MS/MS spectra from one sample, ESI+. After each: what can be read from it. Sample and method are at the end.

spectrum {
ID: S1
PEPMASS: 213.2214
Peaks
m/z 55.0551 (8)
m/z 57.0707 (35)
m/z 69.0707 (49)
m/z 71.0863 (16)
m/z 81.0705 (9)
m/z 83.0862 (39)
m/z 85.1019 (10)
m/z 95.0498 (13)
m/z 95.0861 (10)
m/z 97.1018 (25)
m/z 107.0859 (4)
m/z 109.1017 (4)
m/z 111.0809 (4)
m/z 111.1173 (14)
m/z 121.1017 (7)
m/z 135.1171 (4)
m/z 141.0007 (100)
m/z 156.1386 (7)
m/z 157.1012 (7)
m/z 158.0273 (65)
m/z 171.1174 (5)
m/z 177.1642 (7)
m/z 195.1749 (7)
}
Ion C14H29O+, likely [M+H]+ of C14H28O; structure open. Elutes at 1761 s.
Assigned peaks: 111.1173 C8H15+; 109.1017 C8H13+; 97.1018 C7H13+; 95.0861 C7H11+; 85.1019 C6H13+; 83.0862 C6H11+; 81.0705 C6H9+; 71.0863 C5H11+; 69.0707 C5H9+; 57.0707 C4H9+; 55.0551 C4H7+

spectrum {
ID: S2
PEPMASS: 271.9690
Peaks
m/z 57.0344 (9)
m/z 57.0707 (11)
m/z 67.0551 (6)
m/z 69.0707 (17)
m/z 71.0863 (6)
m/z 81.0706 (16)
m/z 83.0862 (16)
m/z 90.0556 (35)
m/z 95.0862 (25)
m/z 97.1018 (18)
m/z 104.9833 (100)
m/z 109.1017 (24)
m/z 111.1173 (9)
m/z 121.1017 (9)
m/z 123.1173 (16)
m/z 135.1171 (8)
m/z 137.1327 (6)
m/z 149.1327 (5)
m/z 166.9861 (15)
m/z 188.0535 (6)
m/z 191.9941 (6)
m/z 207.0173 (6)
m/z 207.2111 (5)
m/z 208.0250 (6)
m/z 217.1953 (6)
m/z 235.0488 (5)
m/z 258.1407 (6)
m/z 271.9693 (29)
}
By mass alone: 71.0863 C5H11+, 69.0707 C5H9+, 67.0551 C5H7+, 57.0707 C4H9+, 57.0344 C3H5O+. Elutes at 1764 s.

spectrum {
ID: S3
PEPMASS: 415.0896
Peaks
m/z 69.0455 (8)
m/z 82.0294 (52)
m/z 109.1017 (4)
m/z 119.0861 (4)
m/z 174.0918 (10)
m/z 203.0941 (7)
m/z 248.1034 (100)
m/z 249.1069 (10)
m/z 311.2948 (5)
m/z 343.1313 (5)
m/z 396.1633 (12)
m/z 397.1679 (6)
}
By mass alone: 82.0294 C4H4NO+, 69.0455 C3H5N2+. Tentative formulas, best first: C19H19N4O3S2+ (score 0.32, explains 79%). Elutes at 1761 s.

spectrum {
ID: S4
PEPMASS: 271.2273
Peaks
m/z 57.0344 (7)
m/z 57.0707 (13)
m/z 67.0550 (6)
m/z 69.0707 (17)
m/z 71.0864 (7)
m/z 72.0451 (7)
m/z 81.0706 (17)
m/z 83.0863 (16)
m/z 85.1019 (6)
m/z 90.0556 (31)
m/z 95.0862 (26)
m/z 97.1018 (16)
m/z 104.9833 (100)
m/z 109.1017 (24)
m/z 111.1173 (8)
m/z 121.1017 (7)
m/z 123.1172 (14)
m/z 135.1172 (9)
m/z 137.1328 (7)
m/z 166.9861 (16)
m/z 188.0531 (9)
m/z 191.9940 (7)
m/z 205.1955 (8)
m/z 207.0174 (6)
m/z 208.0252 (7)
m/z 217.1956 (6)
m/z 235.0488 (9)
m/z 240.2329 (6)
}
Ion formula probably C16H31O3+. Elutes at 1763 s.

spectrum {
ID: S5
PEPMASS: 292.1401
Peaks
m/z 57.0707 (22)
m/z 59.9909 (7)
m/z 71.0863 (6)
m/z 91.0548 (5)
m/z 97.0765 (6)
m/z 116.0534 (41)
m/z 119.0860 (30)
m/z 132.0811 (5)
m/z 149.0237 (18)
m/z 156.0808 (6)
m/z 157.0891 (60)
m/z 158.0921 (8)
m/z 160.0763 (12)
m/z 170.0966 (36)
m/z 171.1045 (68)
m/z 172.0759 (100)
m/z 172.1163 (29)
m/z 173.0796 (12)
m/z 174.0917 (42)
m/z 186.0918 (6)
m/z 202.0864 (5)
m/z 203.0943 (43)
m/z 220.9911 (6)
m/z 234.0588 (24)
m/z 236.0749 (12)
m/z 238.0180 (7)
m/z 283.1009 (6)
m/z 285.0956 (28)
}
Ion formula C13H26NO2S2+; adduct and structure open. This scan alone may not settle the call. Elutes at 1764 s.

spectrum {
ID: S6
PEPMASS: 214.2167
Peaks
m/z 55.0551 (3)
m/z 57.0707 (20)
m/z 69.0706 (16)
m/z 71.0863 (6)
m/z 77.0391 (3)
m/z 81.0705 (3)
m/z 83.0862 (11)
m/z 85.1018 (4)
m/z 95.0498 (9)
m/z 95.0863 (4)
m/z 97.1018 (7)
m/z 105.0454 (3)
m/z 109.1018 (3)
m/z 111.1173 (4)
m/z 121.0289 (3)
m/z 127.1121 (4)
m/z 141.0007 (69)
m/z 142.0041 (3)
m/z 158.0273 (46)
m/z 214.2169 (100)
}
Ion formula probably C13H28NO+. This spectrum alone may not be enough to confirm it. Elutes at 1760 s.

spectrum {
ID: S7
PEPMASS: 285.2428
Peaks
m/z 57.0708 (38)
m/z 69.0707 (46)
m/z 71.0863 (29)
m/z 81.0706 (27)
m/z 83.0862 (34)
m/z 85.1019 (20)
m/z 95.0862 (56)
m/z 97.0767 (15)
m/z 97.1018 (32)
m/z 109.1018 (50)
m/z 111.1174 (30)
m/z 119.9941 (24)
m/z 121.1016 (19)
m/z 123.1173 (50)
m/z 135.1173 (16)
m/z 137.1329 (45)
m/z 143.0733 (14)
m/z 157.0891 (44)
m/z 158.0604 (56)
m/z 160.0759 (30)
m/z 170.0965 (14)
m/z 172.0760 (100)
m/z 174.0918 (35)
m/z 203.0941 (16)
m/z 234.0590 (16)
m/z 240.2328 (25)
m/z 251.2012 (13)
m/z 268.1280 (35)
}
Ion formula C17H33O3+; adduct and structure open. Elutes at 1761 s.
Assigned peaks: 251.2012 C16H27O2+ loss of CH6O; 137.1329 C10H17+; 135.1173 C10H15+; 123.1173 C9H15+; 121.1016 C9H13+; 111.1174 C8H15+; 109.1018 C8H13+; 97.1018 C7H13+; 95.0862 C7H11+; 85.1019 C6H13+; 83.0862 C6H11+; 81.0706 C6H9+; 71.0863 C5H11+; 69.0707 C5H9+; 57.0708 C4H9+

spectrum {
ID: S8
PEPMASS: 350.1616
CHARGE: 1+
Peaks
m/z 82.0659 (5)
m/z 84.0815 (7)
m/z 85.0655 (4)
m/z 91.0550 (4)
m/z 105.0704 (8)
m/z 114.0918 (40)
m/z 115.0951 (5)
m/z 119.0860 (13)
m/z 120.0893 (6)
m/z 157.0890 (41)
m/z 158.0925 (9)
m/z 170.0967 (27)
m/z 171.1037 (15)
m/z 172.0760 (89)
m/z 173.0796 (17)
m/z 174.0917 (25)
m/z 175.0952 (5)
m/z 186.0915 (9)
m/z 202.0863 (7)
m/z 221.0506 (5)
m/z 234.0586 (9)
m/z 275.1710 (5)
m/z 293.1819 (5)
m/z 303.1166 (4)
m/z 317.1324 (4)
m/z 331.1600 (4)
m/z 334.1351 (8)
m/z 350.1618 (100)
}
By mass alone: 119.0860 C9H11+, 114.0918 C6H12NO+, 105.0704 C8H9+, 84.0815 C5H10N+, 82.0659 C5H8N+. Elutes at 1763 s.

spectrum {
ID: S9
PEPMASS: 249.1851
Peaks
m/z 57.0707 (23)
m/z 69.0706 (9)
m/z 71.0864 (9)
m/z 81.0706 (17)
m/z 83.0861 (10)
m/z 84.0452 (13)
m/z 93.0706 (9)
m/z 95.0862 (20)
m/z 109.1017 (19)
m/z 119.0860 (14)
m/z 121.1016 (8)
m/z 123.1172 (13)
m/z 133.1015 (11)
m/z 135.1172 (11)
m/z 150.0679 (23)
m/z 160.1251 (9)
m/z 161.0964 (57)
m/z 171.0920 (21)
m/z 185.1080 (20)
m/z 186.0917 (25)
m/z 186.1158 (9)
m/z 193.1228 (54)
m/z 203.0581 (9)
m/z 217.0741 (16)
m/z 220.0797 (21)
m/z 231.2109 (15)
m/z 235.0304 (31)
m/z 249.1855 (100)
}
Ion C16H25O2+, likely [M+H]+ of C16H24O2; structure open. Elutes at 1764 s.
Assigned peaks: 249.1855 C16H25O2+ precursor; 193.1228 C12H17O2+ loss of C4H8; 161.0964 C11H13O+ loss of C5H12O; 160.1251 C12H16+•; 150.0679 C9H10O2+•; 135.1172 C10H15+; 133.1015 C10H13+; 123.1172 C9H15+; 121.1016 C9H13+; 119.0860 C9H11+; 109.1017 C8H13+; 95.0862 C7H11+; 93.0706 C7H9+; 83.0861 C6H11+; 81.0706 C6H9+; 71.0864 C5H11+; 69.0706 C5H9+; 57.0707 C4H9+

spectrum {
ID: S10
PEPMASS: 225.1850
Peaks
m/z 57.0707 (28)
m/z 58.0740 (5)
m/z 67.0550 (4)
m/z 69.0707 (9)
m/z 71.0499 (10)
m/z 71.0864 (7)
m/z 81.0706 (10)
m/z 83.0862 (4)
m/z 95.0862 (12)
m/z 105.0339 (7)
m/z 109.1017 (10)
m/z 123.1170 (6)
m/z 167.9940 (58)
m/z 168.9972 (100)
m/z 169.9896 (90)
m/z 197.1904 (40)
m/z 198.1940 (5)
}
Ion formula probably C14H25O2+. Elutes at 1760 s.

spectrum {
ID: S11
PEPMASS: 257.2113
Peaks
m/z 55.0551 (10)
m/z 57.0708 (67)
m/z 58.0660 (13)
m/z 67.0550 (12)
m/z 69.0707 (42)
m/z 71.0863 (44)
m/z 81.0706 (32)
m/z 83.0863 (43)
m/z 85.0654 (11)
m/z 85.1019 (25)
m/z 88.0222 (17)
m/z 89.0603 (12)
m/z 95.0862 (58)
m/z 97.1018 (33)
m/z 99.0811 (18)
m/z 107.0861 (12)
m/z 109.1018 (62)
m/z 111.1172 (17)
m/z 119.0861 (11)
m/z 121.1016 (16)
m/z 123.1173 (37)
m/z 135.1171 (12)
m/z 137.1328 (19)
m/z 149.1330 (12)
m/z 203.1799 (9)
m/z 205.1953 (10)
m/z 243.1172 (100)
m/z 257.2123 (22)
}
Ion C15H29O3+, likely [M+H]+ of C15H28O3; structure open. Elutes at 1761 s.
Assigned peaks: 257.2123 C15H29O3+ precursor; 203.1799 C15H23+ loss of 3 H2O; 137.1328 C10H17+; 135.1171 C10H15+; 123.1173 C9H15+; 121.1016 C9H13+; 119.0861 C9H11+; 111.1172 C8H15+; 109.1018 C8H13+; 107.0861 C8H11+; 99.0811 C6H11O+; 97.1018 C7H13+; 95.0862 C7H11+; 85.1019 C6H13+; 85.0654 C5H9O+; 83.0863 C6H11+; 81.0706 C6H9+; 71.0863 C5H11+; 69.0707 C5H9+; 67.0550 C5H7+; 57.0708 C4H9+; 55.0551 C4H7+

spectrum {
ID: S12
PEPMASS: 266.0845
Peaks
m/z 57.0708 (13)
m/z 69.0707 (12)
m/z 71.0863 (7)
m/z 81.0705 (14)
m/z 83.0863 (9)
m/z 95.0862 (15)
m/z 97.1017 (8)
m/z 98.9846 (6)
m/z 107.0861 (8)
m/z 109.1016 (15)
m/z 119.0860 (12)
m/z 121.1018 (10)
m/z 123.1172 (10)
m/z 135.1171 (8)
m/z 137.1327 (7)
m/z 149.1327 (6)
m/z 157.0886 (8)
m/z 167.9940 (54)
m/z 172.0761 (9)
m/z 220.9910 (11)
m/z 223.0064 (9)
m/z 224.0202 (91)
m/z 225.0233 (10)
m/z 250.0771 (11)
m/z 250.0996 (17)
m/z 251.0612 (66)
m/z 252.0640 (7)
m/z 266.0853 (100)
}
Ion formula probably C13H16NO3S+. This spectrum alone may not be enough to confirm it. Elutes at 1762 s.

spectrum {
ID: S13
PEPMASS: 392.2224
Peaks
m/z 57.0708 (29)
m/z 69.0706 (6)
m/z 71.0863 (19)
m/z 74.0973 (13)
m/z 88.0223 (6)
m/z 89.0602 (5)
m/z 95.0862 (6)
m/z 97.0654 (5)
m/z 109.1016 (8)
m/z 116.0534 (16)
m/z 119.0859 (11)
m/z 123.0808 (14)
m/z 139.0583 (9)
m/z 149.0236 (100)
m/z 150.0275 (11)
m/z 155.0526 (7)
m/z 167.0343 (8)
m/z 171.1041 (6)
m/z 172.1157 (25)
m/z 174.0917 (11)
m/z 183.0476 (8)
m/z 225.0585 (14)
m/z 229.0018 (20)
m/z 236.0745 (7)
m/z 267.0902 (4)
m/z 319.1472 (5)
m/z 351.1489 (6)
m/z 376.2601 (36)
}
Ion formula probably C25H30NO3+. Elutes at 1762 s.
Assigned peaks: 149.0236 C8H5O3+; 123.0808 C8H11O+; 119.0859 C9H11+; 109.1016 C8H13+; 97.0654 C6H9O+; 95.0862 C7H11+; 74.0973 C4H12N+; 71.0863 C5H11+; 69.0706 C5H9+; 57.0708 C4H9+

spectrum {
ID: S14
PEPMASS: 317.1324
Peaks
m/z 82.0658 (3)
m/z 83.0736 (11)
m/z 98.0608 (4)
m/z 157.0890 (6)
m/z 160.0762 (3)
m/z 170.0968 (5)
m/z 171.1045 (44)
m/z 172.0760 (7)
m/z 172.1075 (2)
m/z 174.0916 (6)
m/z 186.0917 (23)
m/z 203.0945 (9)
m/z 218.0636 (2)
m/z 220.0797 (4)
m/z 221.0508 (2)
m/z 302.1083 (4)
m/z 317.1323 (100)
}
Ion C17H21N2O2S+, likely [M+H]+ of C17H20N2O2S; structure open. Likely class: Naphthalenes. Elutes at 1763 s.
Assigned peaks: 317.1323 C17H21N2O2S+ precursor; 220.0797 C12H14NOS+ loss of C5H7NO; 218.0636 C12H12NOS+ loss of C5H9NO; 203.0945 C12H13NO2+•; 186.0917 C12H12NO+; 172.0760 C11H10NO+; 160.0762 C10H10NO+; 157.0890 C11H11N+•; 98.0608 C5H8NO+; 82.0658 C5H8N+

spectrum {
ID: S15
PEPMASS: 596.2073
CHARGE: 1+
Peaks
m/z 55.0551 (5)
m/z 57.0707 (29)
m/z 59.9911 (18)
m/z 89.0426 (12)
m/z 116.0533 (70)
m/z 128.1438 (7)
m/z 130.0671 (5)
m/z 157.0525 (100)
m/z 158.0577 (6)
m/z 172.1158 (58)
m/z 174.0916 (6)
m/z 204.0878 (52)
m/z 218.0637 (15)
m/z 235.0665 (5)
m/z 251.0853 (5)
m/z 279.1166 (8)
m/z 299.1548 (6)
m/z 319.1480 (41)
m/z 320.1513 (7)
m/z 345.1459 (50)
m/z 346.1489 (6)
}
Ion formula probably C30H34N3O8S+. Elutes at 1764 s.
Assigned peaks: 345.1459 C18H21N2O5+; 319.1480 C17H23N2O2S+; 279.1166 C14H19N2O2S+; 251.0853 C12H15N2O2S+; 204.0878 C8H14NO5+; 172.1158 C9H18NS+; 157.0525 C10H7NO+•; 128.1438 C8H18N+; 116.0533 C5H10NS+; 89.0426 C4H9S+; 59.9911 CH2NS+; 57.0707 C4H9+; 55.0551 C4H7+

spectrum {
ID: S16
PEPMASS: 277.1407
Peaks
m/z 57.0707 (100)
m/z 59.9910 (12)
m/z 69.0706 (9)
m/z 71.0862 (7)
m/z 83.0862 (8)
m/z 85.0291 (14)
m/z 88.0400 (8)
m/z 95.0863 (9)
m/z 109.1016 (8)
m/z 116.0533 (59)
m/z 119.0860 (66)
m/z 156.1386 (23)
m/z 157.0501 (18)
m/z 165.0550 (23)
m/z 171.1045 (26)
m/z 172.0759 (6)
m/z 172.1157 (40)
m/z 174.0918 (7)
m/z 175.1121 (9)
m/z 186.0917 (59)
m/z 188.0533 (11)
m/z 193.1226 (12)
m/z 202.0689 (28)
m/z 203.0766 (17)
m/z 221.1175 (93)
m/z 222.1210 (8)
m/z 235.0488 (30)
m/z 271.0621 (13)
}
By mass alone: 119.0860 C9H11+, 109.1016 C8H13+, 95.0863 C7H11+, 88.0400 C3H6NO2+, 85.0291 C4H5O2+, 83.0862 C6H11+, 71.0862 C5H11+, 69.0706 C5H9+, 57.0707 C4H9+. Elutes at 1764 s.

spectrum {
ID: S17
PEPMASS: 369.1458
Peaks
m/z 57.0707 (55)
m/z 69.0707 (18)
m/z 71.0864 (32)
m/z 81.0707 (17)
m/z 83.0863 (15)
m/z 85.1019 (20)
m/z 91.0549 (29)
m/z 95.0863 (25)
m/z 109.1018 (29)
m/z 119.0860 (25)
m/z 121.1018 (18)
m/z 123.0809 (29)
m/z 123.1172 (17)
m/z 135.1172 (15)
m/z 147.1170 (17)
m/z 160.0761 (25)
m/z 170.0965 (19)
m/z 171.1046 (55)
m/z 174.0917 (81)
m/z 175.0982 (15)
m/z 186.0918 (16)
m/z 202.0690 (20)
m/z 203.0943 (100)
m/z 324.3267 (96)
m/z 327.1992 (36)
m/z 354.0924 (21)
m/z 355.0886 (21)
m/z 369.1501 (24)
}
By mass alone: 147.1170 C11H15+, 135.1172 C10H15+, 123.1172 C9H15+, 123.0809 C8H11O+, 121.1018 C9H13+, 119.0860 C9H11+, 109.1018 C8H13+, 95.0863 C7H11+, 91.0549 C7H7+, 85.1019 C6H13+, 83.0863 C6H11+, 81.0707 C6H9+, 71.0864 C5H11+, 69.0707 C5H9+, 57.0707 C4H9+. Commonly read as 91.0549 (benzyl or tropylium), though other structures fit. Elutes at 1764 s.

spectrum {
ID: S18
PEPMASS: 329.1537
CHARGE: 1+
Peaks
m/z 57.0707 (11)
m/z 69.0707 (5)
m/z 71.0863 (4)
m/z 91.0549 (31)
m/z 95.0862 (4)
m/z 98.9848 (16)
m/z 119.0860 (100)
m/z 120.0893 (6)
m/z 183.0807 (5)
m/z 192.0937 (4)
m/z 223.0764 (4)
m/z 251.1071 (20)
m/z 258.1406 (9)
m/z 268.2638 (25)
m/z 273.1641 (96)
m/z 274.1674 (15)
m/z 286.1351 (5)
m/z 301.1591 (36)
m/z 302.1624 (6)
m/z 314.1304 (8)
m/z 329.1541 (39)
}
Mass differences fit CO to 301.1591, C6H6 to 251.1071. Tentative formulas, best first: C23H21O2+ (score 0.61, explains 71%); C15H25N2O4S+ (score 0.39, explains 80%). Top candidate: [M+H]+ of C23H20O2. If C23H21O2+: fragments: 301.1591 C22H21O+, 273.1641 C21H21+, 251.1071 C17H15O2+, 223.0764 C15H11O2+, 183.0807 C13H11O+, 119.0860 C9H11+, 95.0862 C7H11+, 91.0549 C7H7+, 71.0863 C5H11+, 69.0707 C5H9+, 57.0707 C4H9+. Elutes at 1760 s.

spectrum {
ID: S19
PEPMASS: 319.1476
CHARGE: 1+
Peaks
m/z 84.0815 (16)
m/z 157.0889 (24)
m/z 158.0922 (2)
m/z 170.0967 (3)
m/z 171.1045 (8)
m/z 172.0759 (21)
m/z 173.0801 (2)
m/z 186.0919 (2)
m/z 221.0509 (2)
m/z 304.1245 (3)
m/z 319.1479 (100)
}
[M+H]+ of C17H22N2O2S, probably N,N-dimethyl-5-piperidin-1-ylsulfonylnaphthalen-1-amine, CN(C)c1cccc2c(S(=O)(=O)N3CCCCC3)cccc12. Likely class: Naphthalenes. Elutes at 1762 s.
Assigned peaks: 319.1479 C17H23N2O2S+ precursor; 304.1245 C16H20N2O2S+•; 186.0919 C12H12NO+; 172.0759 C11H10NO+; 157.0889 C11H11N+•; 84.0815 C5H10N+ tetrahydropyridinium (piperidine type)
Candidates for C17H22N2O2S [M+H]+, with the chance of each: N,N-dimethyl-5-piperidin-1-ylsulfonylnaphthalen-1-amine, CN(C)c1cccc2c(S(=O)(=O)N3CCCCC3)cccc12 74%; other 26%

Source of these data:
Source given for the study: environmental samples
Study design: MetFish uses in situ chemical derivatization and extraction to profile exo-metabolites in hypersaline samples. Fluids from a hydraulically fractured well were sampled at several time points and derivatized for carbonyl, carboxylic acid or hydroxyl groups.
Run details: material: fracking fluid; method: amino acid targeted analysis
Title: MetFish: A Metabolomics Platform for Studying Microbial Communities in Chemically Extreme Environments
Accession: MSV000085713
